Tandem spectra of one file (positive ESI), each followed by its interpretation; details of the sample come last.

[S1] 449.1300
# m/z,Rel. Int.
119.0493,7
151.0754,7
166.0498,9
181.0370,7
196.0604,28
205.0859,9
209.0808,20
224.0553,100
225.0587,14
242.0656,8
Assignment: Tentative formulas, best first: C19H21N4O9+ (94% of fragment height). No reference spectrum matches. It comes off at 2.2 min.

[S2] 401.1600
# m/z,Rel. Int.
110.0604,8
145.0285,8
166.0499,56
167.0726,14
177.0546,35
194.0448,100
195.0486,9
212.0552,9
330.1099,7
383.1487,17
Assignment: Composition C22H25O7+; not identified further. A better scan would help confirm this. Some main peaks are unassigned, so the spectrum may be mixed. It comes off at 2.2 min.

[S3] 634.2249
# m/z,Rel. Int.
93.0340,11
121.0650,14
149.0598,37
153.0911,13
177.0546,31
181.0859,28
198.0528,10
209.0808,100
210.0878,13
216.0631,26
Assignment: By mass alone: 121.0650 C8H9O+, 93.0340 C6H5O+. Tentative formulas, best first: C29H36N3O13+ (90% of fragment height). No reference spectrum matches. It comes off at 2.3 min.

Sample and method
Species: Zea mays
Mass spectrometer: Q-Exactive
Run details: method: Q-Exactive LC-MS/MS; health: infected
Dataset: 3D-Maize I
